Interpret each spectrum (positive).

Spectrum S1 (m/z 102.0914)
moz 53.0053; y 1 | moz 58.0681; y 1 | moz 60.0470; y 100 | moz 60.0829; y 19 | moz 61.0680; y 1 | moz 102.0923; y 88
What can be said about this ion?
Tentative composition C5H12NO+. tR 2.2 min.

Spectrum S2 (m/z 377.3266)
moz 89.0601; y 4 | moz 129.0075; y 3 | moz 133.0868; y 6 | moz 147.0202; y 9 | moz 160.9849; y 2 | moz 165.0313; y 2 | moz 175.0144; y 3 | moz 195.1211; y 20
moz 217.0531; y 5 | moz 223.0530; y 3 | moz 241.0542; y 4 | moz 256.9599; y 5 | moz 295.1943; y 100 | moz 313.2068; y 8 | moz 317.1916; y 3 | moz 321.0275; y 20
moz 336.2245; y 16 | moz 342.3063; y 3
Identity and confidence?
Tentative composition C21H45O5+. This scan alone may not settle the call. tR 2.2 min.

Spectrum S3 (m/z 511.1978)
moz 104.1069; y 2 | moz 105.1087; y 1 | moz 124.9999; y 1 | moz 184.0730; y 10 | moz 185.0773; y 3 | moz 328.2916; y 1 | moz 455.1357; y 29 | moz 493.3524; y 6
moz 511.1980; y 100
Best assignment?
Mass differences fit C4H8 to 455.1357. Low-mass fragments fit 104.1069 C5H14NO+. No confident formula. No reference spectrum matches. tR 2.2 min.

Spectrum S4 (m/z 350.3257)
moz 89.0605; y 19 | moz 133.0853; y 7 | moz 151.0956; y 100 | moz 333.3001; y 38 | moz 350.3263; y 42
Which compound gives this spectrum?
[M+NH4]+ of C19H40O4; a weak lead is 2-[2-(2-tridecoxyethoxy)ethoxy]ethanol, CCCCCCCCCCCCCOCCOCCOCCO or something close to it. Likely class: Organooxygen compounds. tR 2.2 min.
Possible structures for C19H40O4 [M+NH4]+ (probability): 2-[2-(2-tridecoxyethoxy)ethoxy]ethanol, CCCCCCCCCCCCCOCCOCCOCCO 51% | none of these 49%
Peak assignments: 151.0956 C6H15O4+ | 333.3001 C19H41O4+ | 350.3263 C19H44NO4+ precursor

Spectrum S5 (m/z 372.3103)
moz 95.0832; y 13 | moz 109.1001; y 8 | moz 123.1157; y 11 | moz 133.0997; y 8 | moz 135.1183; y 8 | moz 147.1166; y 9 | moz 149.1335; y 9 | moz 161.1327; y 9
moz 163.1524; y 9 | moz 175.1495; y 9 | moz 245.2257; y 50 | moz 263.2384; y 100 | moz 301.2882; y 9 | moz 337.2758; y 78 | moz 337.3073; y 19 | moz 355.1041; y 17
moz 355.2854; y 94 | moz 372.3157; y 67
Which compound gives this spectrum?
Mass differences fit NH3 to 355.2854. Low-mass fragments fit 161.1327 C12H17+, 147.1166 C11H15+. No confident formula. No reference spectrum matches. tR 2.3 min.

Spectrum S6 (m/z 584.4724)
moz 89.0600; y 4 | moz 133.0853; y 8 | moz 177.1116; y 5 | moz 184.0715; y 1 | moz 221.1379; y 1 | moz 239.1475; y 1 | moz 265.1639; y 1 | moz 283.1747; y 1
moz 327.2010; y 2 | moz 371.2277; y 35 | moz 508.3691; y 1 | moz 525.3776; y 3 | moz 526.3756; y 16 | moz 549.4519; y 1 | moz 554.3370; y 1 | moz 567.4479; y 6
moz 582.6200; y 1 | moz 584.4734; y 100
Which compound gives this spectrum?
[M+NH4]+ of C30H62O9; a weak lead is CCCCCCCCCCCCCCOCCOCCOCCOCCOCCOCCOCCOCCO or something close to it. tR 2.3 min.
Possible structures for C30H62O9 [M+NH4]+ (probability): CCCCCCCCCCCCCCOCCOCCOCCOCCOCCOCCOCCOCCO 39% | CCCCCCCCCCCCC(C)OCCOCCOCCOCCOCCOCCOCCOCCO (in silico) 5% | none of these 56%
Peak assignments: 89.0600 C4H9O2+ | 133.0853 C6H13O3+ | 177.1116 C8H17O4+ | 221.1379 C10H21O5+ | 327.2010 C14H31O8+ | 371.2277 C16H35O9+ | 567.4479 C30H63O9+ | 584.4734 C30H66NO9+ precursor

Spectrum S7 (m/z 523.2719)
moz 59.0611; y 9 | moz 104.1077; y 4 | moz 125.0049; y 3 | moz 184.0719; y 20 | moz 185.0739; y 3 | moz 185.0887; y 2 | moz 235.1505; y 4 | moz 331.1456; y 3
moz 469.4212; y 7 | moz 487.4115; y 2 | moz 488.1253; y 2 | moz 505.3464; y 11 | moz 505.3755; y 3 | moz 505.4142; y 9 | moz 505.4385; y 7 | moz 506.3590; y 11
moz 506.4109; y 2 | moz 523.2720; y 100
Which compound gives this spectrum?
Low-mass fragments fit 104.1077 C5H14NO+, 59.0611 C2H7N2+. Possible markers: 104.1077 (choline). No confident formula. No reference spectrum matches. tR 2.3 min.

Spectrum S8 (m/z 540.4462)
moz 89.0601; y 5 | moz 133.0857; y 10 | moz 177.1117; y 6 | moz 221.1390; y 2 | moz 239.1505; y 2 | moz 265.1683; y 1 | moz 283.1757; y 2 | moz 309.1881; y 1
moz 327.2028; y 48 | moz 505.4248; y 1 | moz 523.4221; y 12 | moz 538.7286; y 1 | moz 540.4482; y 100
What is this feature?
Ion C28H62NO8+, likely [M+NH4]+ of C28H58O8; structure open. tR 2.4 min.
Possible structures for C28H58O8 [M+NH4]+ (probability): CCCCCCCCCCCCCCOCCOCCOCCOCCOCCOCCOCCO 26% | CCCCCCCCCCCCC(C)OCCOCCOCCOCCOCCOCCOCCO (in silico) 6% | none of these 68%
Peak assignments: 327.2028 C14H31O8+ | 523.4221 C28H59O8+ | 540.4482 C28H62NO8+ precursor

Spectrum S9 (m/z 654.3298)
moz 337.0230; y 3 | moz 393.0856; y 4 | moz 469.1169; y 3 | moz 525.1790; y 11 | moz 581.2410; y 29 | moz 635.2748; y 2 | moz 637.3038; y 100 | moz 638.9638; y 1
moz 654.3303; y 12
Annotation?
[M+NH4]+ of C33H50O8P2; best candidate, uncertain: CC(C)(C)c1ccc(OP2(=O)OCC3(CO2)COP(=O)(Oc2ccc(C(C)(C)C)cc2C(C)(C)C)OC3)c(C(C)(C)C)c1. tR 2.5 min.
Possible structures for C33H50O8P2 [M+NH4]+ (probability): CC(C)(C)c1ccc(OP2(=O)OCC3(CO2)COP(=O)(Oc2ccc(C(C)(C)C)cc2C(C)(C)C)OC3)c(C(C)(C)C)c1 63% | none of these 37%
Peak assignments: 393.0856 C15H23O8P2+ | 525.1790 C25H35O8P2+ | 581.2410 C29H43O8P2+ | 637.3038 C33H51O8P2+ | 654.3303 C33H54NO8P2+ precursor

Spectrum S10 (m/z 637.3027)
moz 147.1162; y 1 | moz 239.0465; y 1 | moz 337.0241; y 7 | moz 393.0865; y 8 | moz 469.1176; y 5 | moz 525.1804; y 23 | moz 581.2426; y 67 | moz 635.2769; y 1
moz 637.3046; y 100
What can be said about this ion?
Tentative composition C33H51O8P2+. This ion alone may not settle the call. tR 2.6 min.
Peak assignments: 393.0865 C15H23O8P2+ | 469.1176 C21H27O8P2+ | 525.1804 C25H35O8P2+ | 581.2426 C29H43O8P2+ | 637.3046 C33H51O8P2+ precursor

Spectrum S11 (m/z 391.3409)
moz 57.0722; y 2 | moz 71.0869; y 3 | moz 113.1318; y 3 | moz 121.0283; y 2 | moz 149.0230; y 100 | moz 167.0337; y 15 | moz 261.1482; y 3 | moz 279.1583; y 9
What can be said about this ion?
Ion formula C22H47O5+; adduct and structure open. This ion alone may not settle the call. tR 2.6 min.

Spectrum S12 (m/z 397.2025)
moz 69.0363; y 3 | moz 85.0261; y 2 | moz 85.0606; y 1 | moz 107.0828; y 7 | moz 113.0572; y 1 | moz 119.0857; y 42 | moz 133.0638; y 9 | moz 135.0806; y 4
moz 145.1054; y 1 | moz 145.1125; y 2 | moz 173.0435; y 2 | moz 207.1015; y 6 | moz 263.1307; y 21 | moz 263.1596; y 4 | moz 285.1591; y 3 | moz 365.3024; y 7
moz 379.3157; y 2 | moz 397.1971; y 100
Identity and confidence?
Low-mass fragments fit 135.0806 C9H11O+, 119.0857 C9H11+. No confident formula. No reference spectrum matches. tR 2.6 min.

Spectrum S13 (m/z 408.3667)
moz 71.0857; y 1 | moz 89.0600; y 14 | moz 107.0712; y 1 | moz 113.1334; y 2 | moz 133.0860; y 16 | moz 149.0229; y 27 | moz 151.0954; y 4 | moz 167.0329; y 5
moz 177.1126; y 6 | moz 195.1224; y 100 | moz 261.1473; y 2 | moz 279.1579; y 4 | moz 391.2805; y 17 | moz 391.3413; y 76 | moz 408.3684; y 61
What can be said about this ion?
[M+NH4]+ of C22H46O5; a weak lead is 2-[2-[2-(2-tetradecoxyethoxy)ethoxy]ethoxy]ethanol, CCCCCCCCCCCCCCOCCOCCOCCOCCO or something close to it. tR 2.6 min.
Possible structures for C22H46O5 [M+NH4]+ (probability): 2-[2-[2-(2-tetradecoxyethoxy)ethoxy]ethoxy]ethanol, CCCCCCCCCCCCCCOCCOCCOCCOCCO 62% | none of these 38%
Peak assignments: 195.1224 C8H19O5+ | 391.3413 C22H47O5+ | 408.3684 C22H50NO5+ precursor

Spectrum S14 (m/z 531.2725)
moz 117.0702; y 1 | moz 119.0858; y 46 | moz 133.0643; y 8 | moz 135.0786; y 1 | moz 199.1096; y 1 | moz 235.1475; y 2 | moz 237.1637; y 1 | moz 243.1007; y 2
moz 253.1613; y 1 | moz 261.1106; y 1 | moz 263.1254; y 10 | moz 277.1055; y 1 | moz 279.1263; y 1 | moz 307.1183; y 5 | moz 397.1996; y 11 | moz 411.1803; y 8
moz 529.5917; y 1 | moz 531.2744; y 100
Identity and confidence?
Ranked ion formulas (unconfirmed): C29H40KN4O3+ (score 0.60, explains 95%). If right, neutral C29H40N4O3, [M+K]+. Assuming C29H40KN4O3+: fragments: 411.1803 C20H28KN4O3+, 397.1996 C20H30KN4O2+, 307.1183 C17H15N4O2+, 263.1254 C11H20KN4O+, 235.1475 C18H19+, 133.0643 C9H9O+, 119.0858 C9H11+. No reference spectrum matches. tR 2.6 min.

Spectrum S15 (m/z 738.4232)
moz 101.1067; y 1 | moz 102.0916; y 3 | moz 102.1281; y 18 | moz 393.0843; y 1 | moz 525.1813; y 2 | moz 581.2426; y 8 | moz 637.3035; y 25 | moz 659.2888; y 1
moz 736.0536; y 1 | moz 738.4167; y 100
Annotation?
Low-mass fragments fit 102.1281 C6H16N+, 102.0916 C5H12NO+, 101.1067 C5H13N2+. Ranked ion formulas (unconfirmed): C35H64NO15+ (score 0.10, explains 85%). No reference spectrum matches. tR 2.6 min.

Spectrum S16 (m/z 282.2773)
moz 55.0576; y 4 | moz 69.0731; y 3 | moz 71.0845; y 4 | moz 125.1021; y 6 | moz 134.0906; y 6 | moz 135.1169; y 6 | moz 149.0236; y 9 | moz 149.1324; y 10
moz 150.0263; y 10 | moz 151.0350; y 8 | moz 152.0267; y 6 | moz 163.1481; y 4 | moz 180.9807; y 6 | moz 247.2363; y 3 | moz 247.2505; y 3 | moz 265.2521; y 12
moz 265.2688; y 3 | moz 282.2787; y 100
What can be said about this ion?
No confident formula. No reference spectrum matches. tR 2.7 min.

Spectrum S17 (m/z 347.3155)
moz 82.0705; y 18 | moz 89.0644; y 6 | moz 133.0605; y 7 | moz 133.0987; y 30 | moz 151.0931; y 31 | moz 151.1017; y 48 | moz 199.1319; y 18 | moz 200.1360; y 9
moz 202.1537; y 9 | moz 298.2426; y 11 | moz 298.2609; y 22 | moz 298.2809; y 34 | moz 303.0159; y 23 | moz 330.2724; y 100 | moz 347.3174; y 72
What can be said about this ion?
Ion formula C20H43O4+; adduct and structure open. This ion alone may not settle the call. tR 2.7 min.

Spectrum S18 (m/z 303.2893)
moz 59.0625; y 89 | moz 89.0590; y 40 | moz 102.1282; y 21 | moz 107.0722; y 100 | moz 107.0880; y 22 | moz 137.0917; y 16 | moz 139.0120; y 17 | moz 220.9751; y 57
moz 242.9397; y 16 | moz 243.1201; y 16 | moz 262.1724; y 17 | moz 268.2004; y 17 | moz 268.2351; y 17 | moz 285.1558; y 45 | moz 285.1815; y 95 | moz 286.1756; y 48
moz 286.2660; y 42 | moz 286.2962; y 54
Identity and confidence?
Low-mass fragments fit 102.1282 C6H16N+, 89.0590 C4H9O2+. Possible markers: 89.0590 (polyethylene glycol unit). No confident formula. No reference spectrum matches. tR 2.7 min.

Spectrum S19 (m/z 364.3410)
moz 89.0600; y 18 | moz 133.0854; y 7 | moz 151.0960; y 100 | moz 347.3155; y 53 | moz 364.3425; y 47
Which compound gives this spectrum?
Likely 2-[2-(2-tetradecoxyethoxy)ethoxy]ethanol, CCCCCCCCCCCCCCOCCOCCOCCO or a close isomer (C20H42O4, [M+NH4]+). tR 2.7 min.
Possible structures for C20H42O4 [M+NH4]+ (probability): 2-[2-(2-tetradecoxyethoxy)ethoxy]ethanol, CCCCCCCCCCCCCCOCCOCCOCCO 72% | none of these 28%
Peak assignments: 151.0960 C6H15O4+ | 347.3155 C20H43O4+ | 364.3425 C20H46NO4+ precursor

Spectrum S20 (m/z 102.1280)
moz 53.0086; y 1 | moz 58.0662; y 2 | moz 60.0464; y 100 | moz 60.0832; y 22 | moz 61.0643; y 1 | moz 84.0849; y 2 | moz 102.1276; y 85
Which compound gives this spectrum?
Tentative composition C6H16N+. tR 2.8 min.

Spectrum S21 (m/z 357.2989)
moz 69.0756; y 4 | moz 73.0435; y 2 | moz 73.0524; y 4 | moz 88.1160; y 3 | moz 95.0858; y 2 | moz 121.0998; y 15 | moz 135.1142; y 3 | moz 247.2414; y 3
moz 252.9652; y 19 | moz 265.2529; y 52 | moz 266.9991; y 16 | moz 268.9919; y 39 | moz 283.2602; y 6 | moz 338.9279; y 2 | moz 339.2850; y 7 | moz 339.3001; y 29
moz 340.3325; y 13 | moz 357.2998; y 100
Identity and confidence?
Ion formula C21H41O4+; adduct and structure open. tR 2.9 min.

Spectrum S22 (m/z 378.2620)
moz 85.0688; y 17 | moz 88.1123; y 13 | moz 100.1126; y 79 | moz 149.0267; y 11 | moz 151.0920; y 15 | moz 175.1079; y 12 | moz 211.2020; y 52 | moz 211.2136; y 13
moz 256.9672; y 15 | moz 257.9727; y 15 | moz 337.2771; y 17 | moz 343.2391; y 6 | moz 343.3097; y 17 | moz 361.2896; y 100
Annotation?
Low-mass fragments fit 100.1126 C6H14N+, 88.1123 C5H14N+. No confident formula. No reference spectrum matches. tR 3.0 min.

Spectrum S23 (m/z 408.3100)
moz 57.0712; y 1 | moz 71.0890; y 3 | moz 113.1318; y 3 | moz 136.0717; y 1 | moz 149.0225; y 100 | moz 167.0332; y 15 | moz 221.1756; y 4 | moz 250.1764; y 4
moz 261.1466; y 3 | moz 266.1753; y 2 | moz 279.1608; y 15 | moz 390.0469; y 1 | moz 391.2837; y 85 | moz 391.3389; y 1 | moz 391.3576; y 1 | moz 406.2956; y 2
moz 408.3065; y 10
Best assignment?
Ion C24H42NO4+, likely [M+NH4]+ of C24H38O4; structure open. tR 3.0 min.
Possible structures for C24H38O4 [M+NH4]+ (probability): Bis(2-ethylhexyl) terephthalate, CCCCC(CC)COC(=O)c1ccc(C(=O)OCC(CC)CCCC)cc1 30% | bis(2-ethylhexyl) benzene-1,3-dicarboxylate, CCCCC(CC)COC(=O)c1cccc(C(=O)OCC(CC)CCCC)c1 9% | dioctyl benzene-1,4-dicarboxylate, CCCCCCCCOC(=O)c1ccc(C(=O)OCCCCCCCC)cc1 6% | bis(6-methylheptyl) benzene-1,3-dicarboxylate, CC(C)CCCCCOC(=O)c1cccc(C(=O)OCCCCCC(C)C)c1 4% | dioctyl benzene-1,3-dicarboxylate, CCCCCCCCOC(=O)c1cccc(C(=O)OCCCCCCCC)c1 4% | none of these 47%
Peak assignments: 149.0225 C8H5O3+ | 167.0332 C8H7O4+ | 221.1756 C11H25O4+ | 391.2837 C24H39O4+ | 408.3065 C24H42NO4+ precursor

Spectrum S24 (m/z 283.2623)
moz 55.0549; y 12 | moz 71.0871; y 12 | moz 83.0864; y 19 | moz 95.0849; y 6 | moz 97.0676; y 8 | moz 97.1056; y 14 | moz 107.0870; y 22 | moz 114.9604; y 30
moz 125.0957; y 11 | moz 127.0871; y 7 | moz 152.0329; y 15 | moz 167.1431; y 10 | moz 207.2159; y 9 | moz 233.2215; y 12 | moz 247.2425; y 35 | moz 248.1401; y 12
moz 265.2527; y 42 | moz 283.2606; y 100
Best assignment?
Mass differences fit H2O to 265.2527, 2 H2O to 247.2425. Low-mass fragments fit 167.1431 C11H19O+, 95.0849 C7H11+, 55.0549 C4H7+. No confident formula. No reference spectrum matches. tR 3.0 min.

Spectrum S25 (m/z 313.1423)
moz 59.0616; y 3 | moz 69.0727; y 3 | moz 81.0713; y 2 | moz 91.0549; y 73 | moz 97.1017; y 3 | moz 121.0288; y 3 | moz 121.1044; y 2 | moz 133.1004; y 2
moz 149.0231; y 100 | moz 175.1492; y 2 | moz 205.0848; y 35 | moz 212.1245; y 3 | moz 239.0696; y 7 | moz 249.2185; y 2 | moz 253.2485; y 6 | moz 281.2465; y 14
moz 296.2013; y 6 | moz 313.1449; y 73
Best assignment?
Likely Benzyl butyl phthalate, CCCCOC(=O)c1ccccc1C(=O)OCc1ccccc1 or a close isomer (C19H20O4, [M+H]+). tR 3.1 min.
Possible structures for C19H20O4 [M+H]+ (probability): Benzyl butyl phthalate, CCCCOC(=O)c1ccccc1C(=O)OCc1ccccc1 44% | none of these 56%
Peak assignments: 91.0549 C7H7+ | 149.0231 C8H5O3+ | 205.0848 C12H13O3+ | 239.0696 C15H11O3+ | 313.1449 C19H21O4+ precursor

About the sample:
Method: positive mode
Run type: pooled QC
Project: Metabolomics Workbench ST000753 - GNPS - Comparison of the metabolome and lipidome of wild type and mdx/mTR mice
